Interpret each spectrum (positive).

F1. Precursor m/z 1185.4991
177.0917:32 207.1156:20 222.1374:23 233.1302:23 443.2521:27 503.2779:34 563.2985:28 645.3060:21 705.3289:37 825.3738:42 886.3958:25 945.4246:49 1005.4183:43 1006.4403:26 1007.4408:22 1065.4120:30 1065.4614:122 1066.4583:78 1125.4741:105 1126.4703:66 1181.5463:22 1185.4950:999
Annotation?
Neutral losses: C2H4O2 to 1125.4741. Retention 5.5 min.

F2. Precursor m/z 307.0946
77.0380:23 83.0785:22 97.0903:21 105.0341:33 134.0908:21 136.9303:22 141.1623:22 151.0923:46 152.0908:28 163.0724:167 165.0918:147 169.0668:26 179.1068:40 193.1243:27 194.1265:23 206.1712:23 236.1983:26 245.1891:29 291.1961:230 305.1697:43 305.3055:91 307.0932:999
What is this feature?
The ion is C17H16NaO4+. This scan alone may not settle the call. Retention 5.7 min.

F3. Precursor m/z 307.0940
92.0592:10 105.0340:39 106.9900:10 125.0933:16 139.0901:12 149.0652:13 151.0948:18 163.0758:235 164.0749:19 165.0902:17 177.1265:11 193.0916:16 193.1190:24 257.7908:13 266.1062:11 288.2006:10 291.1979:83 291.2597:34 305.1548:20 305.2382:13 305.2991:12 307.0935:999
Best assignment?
Best ion formula, uncertain: C17H16NaO4+. Retention 5.7 min.
Ranked candidates for C17H16O4 [M+Na]+: CC(COC(=O)c1ccccc1)OC(=O)c1ccccc1, p=0.30; 3-benzoyloxypropyl benzoate, O=C(OCCCOC(=O)c1ccccc1)c1ccccc1, p=0.08; other, p=0.62
Peaks: 105.0340 = C7H5O+; 163.0758 = C10H11O2+; 165.0902 = C10H13O2+; 307.0935 = C17H16NaO4+ precursor

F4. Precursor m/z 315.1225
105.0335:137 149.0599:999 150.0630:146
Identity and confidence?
Tentatively Diethylene glycol dibenzoate, O=C(OCCOCCOC(=O)c1ccccc1)c1ccccc1 (C18H18O5, [M+H]+). Retention 5.3 min.
Ranked candidates for C18H18O5 [M+H]+: Diethylene glycol dibenzoate, O=C(OCCOCCOC(=O)c1ccccc1)c1ccccc1, p=0.62; other, p=0.38
Peaks: 105.0335 = C7H5O+; 149.0599 = C9H9O2+

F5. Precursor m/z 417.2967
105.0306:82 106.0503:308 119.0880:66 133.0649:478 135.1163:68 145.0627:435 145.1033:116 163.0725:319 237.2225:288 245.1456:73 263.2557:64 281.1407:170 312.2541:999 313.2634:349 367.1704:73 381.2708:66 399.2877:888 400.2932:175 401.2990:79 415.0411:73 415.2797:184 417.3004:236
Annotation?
Best ion formula, uncertain: C21H41N2O6+. This scan alone may not settle the call. Retention 5.6 min.

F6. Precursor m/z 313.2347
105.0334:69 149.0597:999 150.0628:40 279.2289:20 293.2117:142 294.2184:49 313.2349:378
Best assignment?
The ion is C16H34NaO4+. This ion alone may not settle the call. Retention 5.5 min.

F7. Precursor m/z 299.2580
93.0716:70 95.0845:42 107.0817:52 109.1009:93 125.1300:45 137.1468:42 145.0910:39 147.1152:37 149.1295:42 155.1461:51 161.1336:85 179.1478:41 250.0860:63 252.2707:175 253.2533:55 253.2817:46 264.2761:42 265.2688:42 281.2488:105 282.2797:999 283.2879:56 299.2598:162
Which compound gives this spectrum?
The ion is C18H35O3+. This scan alone may not settle the call. Some main peaks are unassigned, so the spectrum may be mixed. Retention 5.4 min.

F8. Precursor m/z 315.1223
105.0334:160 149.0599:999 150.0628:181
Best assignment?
Tentatively Diethylene glycol dibenzoate, O=C(OCCOCCOC(=O)c1ccccc1)c1ccccc1 (C18H18O5, [M+H]+). Retention 5.3 min.
Ranked candidates for C18H18O5 [M+H]+: Diethylene glycol dibenzoate, O=C(OCCOCCOC(=O)c1ccccc1)c1ccccc1, p=0.62; other, p=0.38
Peaks: 105.0334 = C7H5O+; 149.0599 = C9H9O2+

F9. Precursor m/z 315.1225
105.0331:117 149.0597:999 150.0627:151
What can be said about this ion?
Tentatively Diethylene glycol dibenzoate, O=C(OCCOCCOC(=O)c1ccccc1)c1ccccc1 (C18H18O5, [M+H]+). Retention 5.3 min.
Ranked candidates for C18H18O5 [M+H]+: Diethylene glycol dibenzoate, O=C(OCCOCCOC(=O)c1ccccc1)c1ccccc1, p=0.62; other, p=0.38
Peaks: 105.0331 = C7H5O+; 149.0597 = C9H9O2+

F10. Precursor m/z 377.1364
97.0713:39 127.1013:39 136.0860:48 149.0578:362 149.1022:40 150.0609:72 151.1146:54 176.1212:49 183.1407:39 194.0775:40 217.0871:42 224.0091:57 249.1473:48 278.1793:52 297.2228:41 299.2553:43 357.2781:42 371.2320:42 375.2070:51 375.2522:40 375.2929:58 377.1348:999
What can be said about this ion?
Best ion formula, uncertain: C21H22NaO5+. This scan alone may not settle the call. Retention 5.5 min.

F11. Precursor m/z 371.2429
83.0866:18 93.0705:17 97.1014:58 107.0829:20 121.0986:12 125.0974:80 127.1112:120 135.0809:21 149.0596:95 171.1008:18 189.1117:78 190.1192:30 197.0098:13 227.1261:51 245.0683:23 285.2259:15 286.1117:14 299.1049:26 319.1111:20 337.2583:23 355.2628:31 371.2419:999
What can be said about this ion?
Best ion formula, uncertain: C20H35O6+. This scan alone may not settle the call. Retention 5.4 min.
Peaks: 93.0705 = C7H9+; 97.1014 = C7H13+; 127.1112 = C8H15O+; 135.0809 = C9H11O+; 149.0596 = C9H9O2+; 171.1008 = C9H15O3+; 189.1117 = C9H17O4+; 371.2419 = C20H35O6+ precursor

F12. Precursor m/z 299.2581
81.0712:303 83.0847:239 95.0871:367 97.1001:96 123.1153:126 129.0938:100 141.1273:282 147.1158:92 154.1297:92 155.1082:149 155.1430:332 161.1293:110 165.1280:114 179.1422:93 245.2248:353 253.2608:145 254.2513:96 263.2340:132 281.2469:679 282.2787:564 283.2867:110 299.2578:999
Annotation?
The ion is C18H35O3+. Retention 5.4 min.

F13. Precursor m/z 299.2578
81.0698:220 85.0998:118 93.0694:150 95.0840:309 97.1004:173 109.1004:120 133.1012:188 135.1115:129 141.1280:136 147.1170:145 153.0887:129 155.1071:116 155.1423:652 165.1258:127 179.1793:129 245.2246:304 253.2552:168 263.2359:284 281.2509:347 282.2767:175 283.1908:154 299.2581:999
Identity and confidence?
The ion is C18H35O3+. Retention 5.5 min.

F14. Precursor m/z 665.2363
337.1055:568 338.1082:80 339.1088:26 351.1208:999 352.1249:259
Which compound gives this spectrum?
Tentative formulas, best first: C39H37O10+ (score 0.30, explains 90%). Retention 5.6 min.

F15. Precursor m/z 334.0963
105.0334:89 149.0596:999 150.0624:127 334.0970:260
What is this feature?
Not annotated. Retention 5.3 min.

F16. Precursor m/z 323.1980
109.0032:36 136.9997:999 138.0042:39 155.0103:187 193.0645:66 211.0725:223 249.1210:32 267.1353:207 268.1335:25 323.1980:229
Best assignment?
[M+H]+ of C15H31O5P, probably butyl 3-dibutoxyphosphorylpropanoate, CCCCOC(=O)CCP(=O)(OCCCC)OCCCC. Class: Organic phosphonic acids and derivatives. Retention 5.7 min.
Ranked candidates for C15H31O5P [M+H]+: butyl 3-dibutoxyphosphorylpropanoate, CCCCOC(=O)CCP(=O)(OCCCC)OCCCC, p=0.73; other, p=0.27
Peaks: 136.9997 = C3H6O4P+; 155.0103 = C3H8O5P+; 211.0725 = C7H16O5P+; 267.1353 = C11H24O5P+ (loss of C4H8); 323.1980 = C15H32O5P+ precursor

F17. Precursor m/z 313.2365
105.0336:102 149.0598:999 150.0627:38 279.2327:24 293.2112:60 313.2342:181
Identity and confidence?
Best ion formula, uncertain: C18H33O4+. This scan alone may not settle the call. Retention 5.5 min.
Peaks: 105.0336 = C7H5O+; 149.0598 = C9H9O2+; 313.2342 = C18H33O4+ precursor

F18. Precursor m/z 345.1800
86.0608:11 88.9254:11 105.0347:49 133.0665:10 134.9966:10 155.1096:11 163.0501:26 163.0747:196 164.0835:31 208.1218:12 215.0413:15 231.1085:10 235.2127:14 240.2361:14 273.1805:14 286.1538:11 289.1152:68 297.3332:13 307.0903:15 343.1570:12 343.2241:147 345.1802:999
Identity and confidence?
Best ion formula, uncertain: C15H31NaO5P+. This ion alone may not settle the call. Retention 5.7 min.

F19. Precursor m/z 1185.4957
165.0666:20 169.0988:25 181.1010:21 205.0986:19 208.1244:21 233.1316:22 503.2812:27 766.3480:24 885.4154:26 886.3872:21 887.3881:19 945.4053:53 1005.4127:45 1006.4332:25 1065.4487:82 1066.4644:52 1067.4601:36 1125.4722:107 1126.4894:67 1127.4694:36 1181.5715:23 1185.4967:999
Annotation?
Neutral losses: C2H4O2 to 1125.4722. Retention 5.5 min.

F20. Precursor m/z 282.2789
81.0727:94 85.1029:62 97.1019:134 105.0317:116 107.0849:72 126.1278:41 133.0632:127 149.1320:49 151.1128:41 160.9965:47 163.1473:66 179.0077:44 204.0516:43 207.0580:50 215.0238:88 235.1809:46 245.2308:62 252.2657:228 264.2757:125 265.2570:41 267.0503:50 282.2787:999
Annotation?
Best ion formula, uncertain: C18H36NO+. Retention 5.4 min.

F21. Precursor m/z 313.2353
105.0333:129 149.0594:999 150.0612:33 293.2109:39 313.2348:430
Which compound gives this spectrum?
Best ion formula, uncertain: C16H34NaO4+. This ion alone may not settle the call. Retention 5.6 min.

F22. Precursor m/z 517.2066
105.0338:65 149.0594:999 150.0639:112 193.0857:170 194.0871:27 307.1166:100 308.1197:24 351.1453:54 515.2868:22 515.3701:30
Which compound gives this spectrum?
Best ion formula, uncertain: C27H33O10+. Class: Benzene and substituted derivatives. Retention 5.7 min.
Ranked candidates for C27H32O10 [M+H]+: O=C(CCCC(=O)OCCOCCOC(=O)c1ccccc1)OCCOCCOC(=O)c1ccccc1 (in silico), p=0.15; CC(C)(C(=O)OCCOCCOC(=O)c1ccccc1)C(=O)OCCOCCOC(=O)c1ccccc1 (in silico), p=0.03; other, p=0.82
Peaks: 105.0338 = C7H5O+; 149.0594 = C9H9O2+; 193.0857 = C11H13O3+; 307.1166 = C16H19O6+

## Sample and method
Sample origin: Homo sapiens
MS platform: maXis
Preparation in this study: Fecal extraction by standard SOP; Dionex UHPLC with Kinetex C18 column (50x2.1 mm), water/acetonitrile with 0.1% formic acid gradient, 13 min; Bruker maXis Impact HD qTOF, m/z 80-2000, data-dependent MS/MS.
Material: feces
Data set: Danone fermentation study
